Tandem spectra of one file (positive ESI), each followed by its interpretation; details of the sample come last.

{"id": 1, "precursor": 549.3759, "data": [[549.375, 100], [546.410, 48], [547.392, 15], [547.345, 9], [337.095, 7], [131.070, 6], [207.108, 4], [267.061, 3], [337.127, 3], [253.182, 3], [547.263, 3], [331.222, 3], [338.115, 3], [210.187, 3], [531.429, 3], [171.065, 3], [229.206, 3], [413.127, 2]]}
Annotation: Best ion formula, uncertain: C32H53O7+. This scan alone may not settle the call. Eluted at 7.1 min.

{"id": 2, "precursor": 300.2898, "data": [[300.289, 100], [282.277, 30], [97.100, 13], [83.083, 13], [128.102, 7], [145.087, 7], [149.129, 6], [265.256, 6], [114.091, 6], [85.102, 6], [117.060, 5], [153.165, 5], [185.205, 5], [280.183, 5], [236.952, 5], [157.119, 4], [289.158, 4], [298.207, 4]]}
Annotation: Ion formula C18H38NO2+; adduct and structure open. Eluted at 7.1 min.

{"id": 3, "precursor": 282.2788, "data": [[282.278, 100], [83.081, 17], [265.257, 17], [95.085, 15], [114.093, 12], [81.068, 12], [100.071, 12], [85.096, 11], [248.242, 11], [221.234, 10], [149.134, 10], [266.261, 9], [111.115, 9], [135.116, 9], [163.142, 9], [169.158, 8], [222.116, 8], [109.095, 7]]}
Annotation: Ion formula C18H36NO+; adduct and structure open. Eluted at 7.1 min.

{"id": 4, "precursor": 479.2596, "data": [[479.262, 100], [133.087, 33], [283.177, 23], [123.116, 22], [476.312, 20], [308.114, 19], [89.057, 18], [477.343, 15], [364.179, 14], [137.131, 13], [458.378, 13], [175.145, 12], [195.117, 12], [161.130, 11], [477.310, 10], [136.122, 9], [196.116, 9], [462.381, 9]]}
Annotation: Best ion formula, uncertain: C24H40NaO8+. This scan alone may not settle the call. Eluted at 7.1 min.

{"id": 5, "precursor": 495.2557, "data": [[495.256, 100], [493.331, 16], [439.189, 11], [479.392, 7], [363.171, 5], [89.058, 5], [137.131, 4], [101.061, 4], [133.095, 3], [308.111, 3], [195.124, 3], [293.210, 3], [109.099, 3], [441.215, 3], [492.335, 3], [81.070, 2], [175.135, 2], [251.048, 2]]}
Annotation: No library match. Formula: undetermined. By mass alone: 137.131 C10H17+, 81.070 C6H9+. Eluted at 7.2 min.

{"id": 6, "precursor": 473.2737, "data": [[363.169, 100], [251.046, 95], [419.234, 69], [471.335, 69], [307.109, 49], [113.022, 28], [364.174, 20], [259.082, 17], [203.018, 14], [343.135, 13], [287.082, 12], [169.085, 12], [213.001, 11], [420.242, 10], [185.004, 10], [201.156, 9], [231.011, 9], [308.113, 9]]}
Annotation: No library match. Formula: undetermined. Eluted at 7.2 min.

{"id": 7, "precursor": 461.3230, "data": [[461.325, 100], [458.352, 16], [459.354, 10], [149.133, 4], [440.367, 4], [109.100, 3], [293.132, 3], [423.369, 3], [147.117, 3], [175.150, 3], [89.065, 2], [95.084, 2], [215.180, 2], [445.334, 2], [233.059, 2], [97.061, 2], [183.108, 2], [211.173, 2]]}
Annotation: Best ion formula, uncertain: C28H45O5+. This scan alone may not settle the call. Eluted at 7.2 min.

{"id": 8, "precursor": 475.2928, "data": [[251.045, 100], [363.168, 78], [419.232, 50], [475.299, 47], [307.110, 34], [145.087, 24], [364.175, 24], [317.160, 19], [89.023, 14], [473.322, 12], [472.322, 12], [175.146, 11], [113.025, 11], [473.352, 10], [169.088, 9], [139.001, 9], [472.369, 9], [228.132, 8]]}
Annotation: Best ion formula, uncertain: C28H40N2NaO3+. This scan alone may not settle the call. Eluted at 7.2 min.

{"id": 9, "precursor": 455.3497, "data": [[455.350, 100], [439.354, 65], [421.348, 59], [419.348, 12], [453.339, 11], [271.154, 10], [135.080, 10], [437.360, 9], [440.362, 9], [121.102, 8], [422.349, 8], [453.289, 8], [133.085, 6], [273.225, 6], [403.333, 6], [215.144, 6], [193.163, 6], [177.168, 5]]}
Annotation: Ion formula C30H47O3+; adduct and structure open. This scan alone may not settle the call. Eluted at 7.2 min.

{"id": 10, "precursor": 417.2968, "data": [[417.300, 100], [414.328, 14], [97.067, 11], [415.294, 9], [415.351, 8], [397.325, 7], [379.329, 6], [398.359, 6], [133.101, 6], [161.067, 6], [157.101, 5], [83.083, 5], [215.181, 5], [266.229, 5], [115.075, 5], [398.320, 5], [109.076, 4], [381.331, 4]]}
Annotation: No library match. Formula: undetermined. By mass alone: 157.101 C12H13+, 133.101 C10H13+, 115.075 C6H11O2+, 109.076 C6H9N2+. Eluted at 7.2 min.

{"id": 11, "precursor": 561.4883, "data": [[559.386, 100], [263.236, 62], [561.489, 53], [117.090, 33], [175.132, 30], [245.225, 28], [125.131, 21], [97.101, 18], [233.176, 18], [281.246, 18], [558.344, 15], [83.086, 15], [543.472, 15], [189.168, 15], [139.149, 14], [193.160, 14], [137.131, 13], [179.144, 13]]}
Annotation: Ion formula C36H65O4+; adduct and structure open. This scan alone may not settle the call. (p = 0.98). Eluted at 7.2 min.
Assigned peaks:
  83.086 = C6H11+
  97.101 = C7H13+
  117.090 = C6H13O2+
  175.132 = C9H19O3+
  179.144 = C12H19O+
  233.176 = C12H25O4+
  245.225 = C18H29+
  263.236 = C18H31O+
  281.246 = C18H33O2+
  561.489 = precursor

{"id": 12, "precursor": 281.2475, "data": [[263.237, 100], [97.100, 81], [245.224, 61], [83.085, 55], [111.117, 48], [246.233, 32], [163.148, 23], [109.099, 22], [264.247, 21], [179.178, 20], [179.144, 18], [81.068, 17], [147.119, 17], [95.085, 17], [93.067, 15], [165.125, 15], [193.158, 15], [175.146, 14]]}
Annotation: Ion formula C18H33O2+; adduct and structure open. This scan alone may not settle the call. Eluted at 7.2 min.

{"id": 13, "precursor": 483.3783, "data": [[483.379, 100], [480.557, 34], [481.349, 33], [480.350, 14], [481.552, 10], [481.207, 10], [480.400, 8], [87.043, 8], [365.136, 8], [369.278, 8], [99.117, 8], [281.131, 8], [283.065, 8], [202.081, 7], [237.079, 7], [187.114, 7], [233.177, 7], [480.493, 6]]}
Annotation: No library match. Formula: undetermined. By mass alone: 99.117 C7H15+, 87.043 C4H7O2+. Eluted at 7.2 min.

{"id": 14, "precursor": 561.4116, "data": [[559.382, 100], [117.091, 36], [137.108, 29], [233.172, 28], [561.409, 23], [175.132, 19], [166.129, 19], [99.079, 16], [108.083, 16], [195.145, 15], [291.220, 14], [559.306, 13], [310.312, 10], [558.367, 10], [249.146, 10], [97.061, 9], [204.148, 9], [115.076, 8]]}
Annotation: Best ion formula, uncertain: C34H57O6+. This scan alone may not settle the call. Much of the strong signal is not assigned to this ion. Eluted at 7.3 min.

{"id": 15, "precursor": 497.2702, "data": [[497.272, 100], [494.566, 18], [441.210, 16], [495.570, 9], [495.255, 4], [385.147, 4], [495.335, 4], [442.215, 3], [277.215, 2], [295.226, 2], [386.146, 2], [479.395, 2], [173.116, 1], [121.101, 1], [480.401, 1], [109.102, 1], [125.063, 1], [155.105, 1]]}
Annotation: Best ion formula, uncertain: C28H42NaO4S+. This scan alone may not settle the call. Eluted at 7.3 min.

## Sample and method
Organism: Homo sapiens
MS platform: maXis
Preparation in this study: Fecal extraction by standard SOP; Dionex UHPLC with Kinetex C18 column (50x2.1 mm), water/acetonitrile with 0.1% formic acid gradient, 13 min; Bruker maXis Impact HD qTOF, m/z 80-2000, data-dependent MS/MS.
Sample: material: feces
Project: Danone fermentation study
Repository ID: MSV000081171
